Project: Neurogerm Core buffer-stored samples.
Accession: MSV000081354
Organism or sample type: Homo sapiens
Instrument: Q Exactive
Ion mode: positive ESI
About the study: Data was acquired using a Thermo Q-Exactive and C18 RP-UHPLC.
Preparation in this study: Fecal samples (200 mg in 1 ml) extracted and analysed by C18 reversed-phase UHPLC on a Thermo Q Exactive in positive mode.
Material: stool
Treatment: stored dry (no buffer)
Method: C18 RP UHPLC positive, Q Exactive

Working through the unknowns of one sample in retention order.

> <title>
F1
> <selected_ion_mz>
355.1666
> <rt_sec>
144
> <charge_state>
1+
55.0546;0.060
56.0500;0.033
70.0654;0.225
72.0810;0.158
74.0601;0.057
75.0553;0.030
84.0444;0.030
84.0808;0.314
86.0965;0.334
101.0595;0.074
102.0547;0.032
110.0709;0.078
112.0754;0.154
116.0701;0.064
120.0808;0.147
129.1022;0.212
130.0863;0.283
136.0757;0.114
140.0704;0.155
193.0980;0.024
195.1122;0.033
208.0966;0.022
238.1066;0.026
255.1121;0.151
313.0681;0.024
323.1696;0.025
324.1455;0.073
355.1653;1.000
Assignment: Low-mass fragments fit 136.0757 C8H10NO+, 130.0863 C6H12NO2+, 129.1022 C6H13N2O+, 120.0808 C8H10N+, 116.0701 C5H10NO2+, 110.0709 C5H8N3+, 102.0547 C4H8NO2+, 86.0965 C5H12N+, 84.0808 C5H10N+, 84.0444 C4H6NO+, 75.0553 C2H7N2O+, 74.0601 C3H8NO+, 72.0810 C4H10N+, 70.0654 C4H8N+, 56.0500 C3H6N+, 55.0546 C4H7+. No formula scored well. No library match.

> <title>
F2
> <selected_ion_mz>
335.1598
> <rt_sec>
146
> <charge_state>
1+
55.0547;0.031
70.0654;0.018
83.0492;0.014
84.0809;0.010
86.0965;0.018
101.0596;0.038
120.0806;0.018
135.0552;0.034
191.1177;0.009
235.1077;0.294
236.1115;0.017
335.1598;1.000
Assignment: Best ion formula, uncertain: C17H23N2O5+. Another ion of the same compound would help confirm this.
Annotated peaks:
m/z 335.1598 C17H23N2O5+ (precursor)
m/z 235.1077 C12H15N2O3+
m/z 135.0552 C7H7N2O+
m/z 120.0806 C8H10N+
m/z 101.0596 C5H9O2+
m/z 86.0965 C5H12N+
m/z 83.0492 C5H7O+
m/z 70.0654 C4H8N+
m/z 55.0547 C4H7+

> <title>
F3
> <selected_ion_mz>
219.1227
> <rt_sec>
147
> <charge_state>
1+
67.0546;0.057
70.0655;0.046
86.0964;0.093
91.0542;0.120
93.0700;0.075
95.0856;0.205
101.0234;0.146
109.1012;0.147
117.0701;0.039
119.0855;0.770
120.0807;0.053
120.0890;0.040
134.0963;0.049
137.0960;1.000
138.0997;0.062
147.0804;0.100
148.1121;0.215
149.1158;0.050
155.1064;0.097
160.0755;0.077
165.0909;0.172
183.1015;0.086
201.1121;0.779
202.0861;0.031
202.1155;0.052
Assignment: [M+H]+ of C10H18O5; a weak lead is 4-hydroxydecanedioic acid, O=C(O)CCCCCC(O)CCC(=O)O or something close to it. Class: Hydroxy acids and derivatives.
Ranked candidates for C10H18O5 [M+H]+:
Hydroxysebacic acid, O=C(O)CCCCCCC(O)CC(=O)O 0.30
4-hydroxydecanedioic acid, O=C(O)CCCCCC(O)CCC(=O)O 0.05
5-Hydroxysebacate, O=C(O)CCCCC(O)CCCC(=O)O 0.05
2-Hydroxydecanedioic acid, O=C(O)CCCCCCCC(O)C(=O)O 0.03
other 0.57
Annotated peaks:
m/z 201.1121 C10H17O4+ (H2O lost)
m/z 183.1015 C10H15O3+ (2 H2O lost)
m/z 165.0909 C10H13O2+ (3 H2O lost)
m/z 155.1064 C9H15O2+ (CH2O2 + H2O lost)
m/z 147.0804 C10H11O+ (H8O4 lost)
m/z 137.0960 C9H13O+ (CH6O4 lost)
m/z 119.0855 C9H11+
m/z 109.1012 C8H13+
m/z 101.0234 C4H5O3+
m/z 95.0856 C7H11+
m/z 93.0700 C7H9+
m/z 91.0542 C7H7+
m/z 67.0546 C5H7+
